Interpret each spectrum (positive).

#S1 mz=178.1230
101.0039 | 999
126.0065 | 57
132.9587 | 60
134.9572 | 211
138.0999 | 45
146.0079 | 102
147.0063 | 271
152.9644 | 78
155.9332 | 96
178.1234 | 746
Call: Tentative composition C11H16NO+. A better scan would help confirm this. Some main peaks are unassigned, so the spectrum may be mixed. Elutes at 310 s.

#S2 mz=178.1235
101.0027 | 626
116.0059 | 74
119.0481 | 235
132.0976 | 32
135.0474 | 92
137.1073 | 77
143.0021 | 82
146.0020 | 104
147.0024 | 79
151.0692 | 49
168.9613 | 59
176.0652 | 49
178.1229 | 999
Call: Tentative composition C11H16NO+. A better scan would help confirm this. Elutes at 313 s.

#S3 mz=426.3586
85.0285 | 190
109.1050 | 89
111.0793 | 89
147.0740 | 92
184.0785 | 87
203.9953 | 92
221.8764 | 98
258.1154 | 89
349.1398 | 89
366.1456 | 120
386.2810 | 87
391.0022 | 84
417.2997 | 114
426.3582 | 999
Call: Tentative composition C25H48NO4+. A better scan would help confirm this. Elutes at 316 s.

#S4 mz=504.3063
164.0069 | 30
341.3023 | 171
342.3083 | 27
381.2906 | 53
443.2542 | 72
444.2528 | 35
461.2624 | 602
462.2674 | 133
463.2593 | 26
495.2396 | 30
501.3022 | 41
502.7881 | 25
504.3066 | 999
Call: Ion formula C23H48NNaO7P+; adduct and structure open. A better scan would help confirm this. Elutes at 319 s.

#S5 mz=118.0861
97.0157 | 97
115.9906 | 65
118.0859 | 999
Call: Ion formula C5H12NO2+; adduct and structure open. A better scan would help confirm this. Elutes at 321 s.

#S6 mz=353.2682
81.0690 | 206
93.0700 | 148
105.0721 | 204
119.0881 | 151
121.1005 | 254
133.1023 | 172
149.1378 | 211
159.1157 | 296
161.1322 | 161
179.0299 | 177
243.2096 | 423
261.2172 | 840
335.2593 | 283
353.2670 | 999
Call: Neutral losses: H2O to 335.2593. Low-mass fragments fit 161.1322 C12H17+, 93.0700 C7H9+. Elutes at 323 s.

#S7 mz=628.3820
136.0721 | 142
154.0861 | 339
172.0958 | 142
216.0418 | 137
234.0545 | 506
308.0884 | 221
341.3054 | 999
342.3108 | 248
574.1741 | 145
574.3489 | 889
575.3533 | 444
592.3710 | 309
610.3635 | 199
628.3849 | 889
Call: Unknown. Elutes at 323 s.

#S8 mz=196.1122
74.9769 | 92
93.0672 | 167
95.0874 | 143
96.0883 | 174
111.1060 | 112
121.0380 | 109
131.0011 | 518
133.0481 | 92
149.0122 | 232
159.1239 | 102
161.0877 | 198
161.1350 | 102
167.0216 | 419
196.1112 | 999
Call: No annotation. Elutes at 323 s.

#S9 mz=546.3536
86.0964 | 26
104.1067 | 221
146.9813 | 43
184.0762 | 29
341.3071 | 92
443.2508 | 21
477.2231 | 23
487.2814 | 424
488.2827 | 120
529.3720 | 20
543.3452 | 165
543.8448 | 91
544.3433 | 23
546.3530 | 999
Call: Probably LPC 18:0, C26H54NO7P, as [M+Na]+. Elutes at 324 s.
Peak assignments: 546.3530: precursor; 487.2814: C23H45NaO7P+ (loss of C3H9N); 184.0762: C12H10NO+; 146.9813: C2H5NaO4P+; 104.1067: C5H14NO+; 86.0964: C5H12N+

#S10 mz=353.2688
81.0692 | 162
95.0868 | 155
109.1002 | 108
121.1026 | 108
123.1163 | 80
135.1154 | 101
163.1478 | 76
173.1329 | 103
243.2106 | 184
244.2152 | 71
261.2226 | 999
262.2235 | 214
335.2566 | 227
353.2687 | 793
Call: Tentatively the lipid MG 18:3 (C21H36O4, [M+H]+). A better scan would help confirm this. Elutes at 324 s.
Peak assignments: 353.2687: precursor; 261.2226: C18H29O+ (loss of C3H8O3); 243.2106: C18H27+; 173.1329: C13H17+; 163.1478: C12H19+; 123.1163: C9H15+; 81.0692: C6H9+

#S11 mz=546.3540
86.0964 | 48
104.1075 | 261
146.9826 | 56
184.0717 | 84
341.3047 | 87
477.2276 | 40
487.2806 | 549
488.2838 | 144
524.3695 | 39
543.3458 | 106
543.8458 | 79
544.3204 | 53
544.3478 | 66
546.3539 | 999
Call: Probably LPC 18:0, C26H54NO7P, as [M+Na]+. Elutes at 325 s.
Peak assignments: 546.3539: precursor; 487.2806: C23H45NaO7P+ (loss of C3H9N); 341.3047: C21H41O3+; 146.9826: C2H5NaO4P+; 104.1075: C5H14NO+; 86.0964: C5H12N+

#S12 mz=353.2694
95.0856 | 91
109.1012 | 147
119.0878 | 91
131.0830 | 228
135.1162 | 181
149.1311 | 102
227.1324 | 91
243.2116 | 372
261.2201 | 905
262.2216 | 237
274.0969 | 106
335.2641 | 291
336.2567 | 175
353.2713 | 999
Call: Low-mass fragments fit 109.1012 C8H13+, 95.0856 C7H11+. Elutes at 325 s.

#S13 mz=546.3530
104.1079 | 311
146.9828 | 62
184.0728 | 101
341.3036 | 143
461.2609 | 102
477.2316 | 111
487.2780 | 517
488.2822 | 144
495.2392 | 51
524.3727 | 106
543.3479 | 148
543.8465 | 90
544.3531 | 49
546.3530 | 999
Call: Ion formula C26H54NNaO7P+; adduct and structure open. Elutes at 326 s.

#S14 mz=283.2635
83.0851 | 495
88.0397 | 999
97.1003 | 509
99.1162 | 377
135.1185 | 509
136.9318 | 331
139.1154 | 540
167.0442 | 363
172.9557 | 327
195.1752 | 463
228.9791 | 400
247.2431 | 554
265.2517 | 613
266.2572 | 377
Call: Tentative composition C18H35O2+. Some main peaks are unassigned, so the spectrum may be mixed. Elutes at 326 s.

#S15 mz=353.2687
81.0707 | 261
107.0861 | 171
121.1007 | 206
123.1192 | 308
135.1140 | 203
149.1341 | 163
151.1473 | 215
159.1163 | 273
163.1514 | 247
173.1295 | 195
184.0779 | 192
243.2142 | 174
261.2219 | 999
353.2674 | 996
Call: Probably MG 18:3, C21H36O4, as [M+H]+. Elutes at 327 s.

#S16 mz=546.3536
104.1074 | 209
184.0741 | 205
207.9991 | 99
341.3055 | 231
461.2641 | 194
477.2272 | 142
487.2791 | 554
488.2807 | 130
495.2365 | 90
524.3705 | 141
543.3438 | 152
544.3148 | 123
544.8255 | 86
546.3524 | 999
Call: Tentatively the lipid LPC 18:0 (C26H54NO7P, [M+Na]+). Elutes at 328 s.
Peak assignments: 546.3524: precursor; 487.2791: C23H45NaO7P+ (loss of C3H9N); 461.2641: C21H43NaO7P+ (loss of C5H11N); 341.3055: C21H41O3+; 207.9991: C3H8NNaO6P+; 104.1074: C5H14NO+

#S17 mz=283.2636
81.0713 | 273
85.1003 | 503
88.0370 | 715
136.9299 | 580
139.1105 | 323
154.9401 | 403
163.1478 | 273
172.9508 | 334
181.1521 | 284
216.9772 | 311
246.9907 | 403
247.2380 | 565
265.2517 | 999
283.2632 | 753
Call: Tentative composition C18H35O2+. Some main peaks are unassigned, so the spectrum may be mixed. Elutes at 329 s.

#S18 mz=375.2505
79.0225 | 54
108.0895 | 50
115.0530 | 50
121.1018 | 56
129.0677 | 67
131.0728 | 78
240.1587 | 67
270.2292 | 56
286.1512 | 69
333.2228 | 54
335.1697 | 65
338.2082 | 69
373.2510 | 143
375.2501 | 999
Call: Ion formula C21H36NaO4+; adduct and structure open. Another ion of the same compound would help confirm this. Elutes at 329 s.

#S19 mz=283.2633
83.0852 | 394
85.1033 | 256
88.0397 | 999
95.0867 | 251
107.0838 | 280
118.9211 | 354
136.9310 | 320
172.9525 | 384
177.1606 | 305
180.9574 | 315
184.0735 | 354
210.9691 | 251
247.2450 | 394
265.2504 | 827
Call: Low-mass fragments fit 83.0852 C6H11+. Elutes at 330 s.

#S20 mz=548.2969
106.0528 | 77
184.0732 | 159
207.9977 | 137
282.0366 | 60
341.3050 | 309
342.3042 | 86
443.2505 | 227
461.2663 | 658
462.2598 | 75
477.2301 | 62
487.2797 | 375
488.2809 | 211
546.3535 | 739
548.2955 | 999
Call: Ion formula C24H48NNaO9P+; adduct and structure open. Class: Glycerophospholipids. Elutes at 331 s.
Peak assignments: 548.2955: precursor; 487.2797: C23H45NaO7P+ (loss of CH3NO2); 462.2598: C20H42NNaO7P+ (loss of C4H6O2); 341.3050: C21H41O3+; 207.9977: C3H8NNaO6P+

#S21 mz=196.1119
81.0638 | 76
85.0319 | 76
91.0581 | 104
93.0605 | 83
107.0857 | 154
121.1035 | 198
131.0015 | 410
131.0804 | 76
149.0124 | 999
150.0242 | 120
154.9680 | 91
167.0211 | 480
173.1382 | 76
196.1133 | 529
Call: No confident match or formula. Elutes at 331 s.

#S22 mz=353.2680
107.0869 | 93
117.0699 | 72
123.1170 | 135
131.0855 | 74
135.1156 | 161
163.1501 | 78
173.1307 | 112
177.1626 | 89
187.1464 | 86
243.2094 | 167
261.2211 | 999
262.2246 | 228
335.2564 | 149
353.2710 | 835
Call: Tentatively the lipid MG 18:3 (C21H36O4, [M+H]+). A better scan would help confirm this. Elutes at 332 s.
Peak assignments: 353.2710: precursor; 261.2211: C18H29O+ (loss of C3H8O3); 131.0855: C10H11+; 123.1170: C9H15+; 117.0699: C9H9+

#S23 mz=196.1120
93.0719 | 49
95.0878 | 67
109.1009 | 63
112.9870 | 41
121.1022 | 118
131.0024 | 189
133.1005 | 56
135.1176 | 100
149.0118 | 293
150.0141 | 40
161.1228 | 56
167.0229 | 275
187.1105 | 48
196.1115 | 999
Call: Low-mass fragments fit 135.1176 C10H15+. Elutes at 332 s.

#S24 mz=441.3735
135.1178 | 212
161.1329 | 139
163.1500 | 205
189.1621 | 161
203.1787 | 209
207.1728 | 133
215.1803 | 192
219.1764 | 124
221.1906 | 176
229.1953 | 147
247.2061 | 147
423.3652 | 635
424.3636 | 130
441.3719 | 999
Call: Ion formula C30H49O2+; adduct and structure open. A better scan would help confirm this. Elutes at 332 s.

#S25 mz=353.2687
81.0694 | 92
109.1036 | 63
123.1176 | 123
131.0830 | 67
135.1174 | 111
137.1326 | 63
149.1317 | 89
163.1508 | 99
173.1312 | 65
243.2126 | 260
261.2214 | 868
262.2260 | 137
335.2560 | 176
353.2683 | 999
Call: Ion formula C21H37O4+; adduct and structure open. A better scan would help confirm this. Elutes at 333 s.
Peak assignments: 353.2683: precursor; 261.2214: C18H29O+ (loss of C3H8O3); 137.1326: C10H17+; 135.1174: C10H15+; 123.1176: C9H15+; 81.0694: C6H9+

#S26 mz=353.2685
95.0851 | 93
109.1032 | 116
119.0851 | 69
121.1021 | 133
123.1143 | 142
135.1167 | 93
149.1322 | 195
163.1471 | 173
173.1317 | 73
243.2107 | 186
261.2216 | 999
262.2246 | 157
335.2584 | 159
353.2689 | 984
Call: Probably MG 18:3, C21H36O4, as [M+H]+. Elutes at 334 s.
Peak assignments: 353.2689: precursor; 335.2584: C21H35O3+ (loss of H2O); 261.2216: C18H29O+ (loss of C3H8O3); 243.2107: C18H27+; 173.1317: C13H17+; 149.1322: C11H17+; 135.1167: C10H15+; 121.1021: C9H13+; 119.0851: C9H11+; 95.0851: C7H11+

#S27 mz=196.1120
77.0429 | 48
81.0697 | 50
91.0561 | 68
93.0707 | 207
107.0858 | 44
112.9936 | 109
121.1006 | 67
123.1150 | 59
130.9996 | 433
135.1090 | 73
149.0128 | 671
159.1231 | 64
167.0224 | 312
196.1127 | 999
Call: No annotation. Elutes at 334 s.

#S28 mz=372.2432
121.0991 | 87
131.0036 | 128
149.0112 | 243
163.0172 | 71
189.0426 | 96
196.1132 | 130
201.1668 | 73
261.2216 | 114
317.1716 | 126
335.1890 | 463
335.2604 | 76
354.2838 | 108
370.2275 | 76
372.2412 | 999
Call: Unassigned. Elutes at 334 s.

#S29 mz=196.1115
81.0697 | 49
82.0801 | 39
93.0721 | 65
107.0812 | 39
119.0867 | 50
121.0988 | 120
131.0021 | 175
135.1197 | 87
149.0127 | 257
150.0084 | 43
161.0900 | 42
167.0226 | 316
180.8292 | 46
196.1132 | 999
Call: Low-mass fragments fit 107.0812 C3H11N2O2+, 81.0697 C6H9+. Elutes at 335 s.

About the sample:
Organism or sample type: Mus musculus
Acquired on: maXis
Title: CalTech murine model autism study
MassIVE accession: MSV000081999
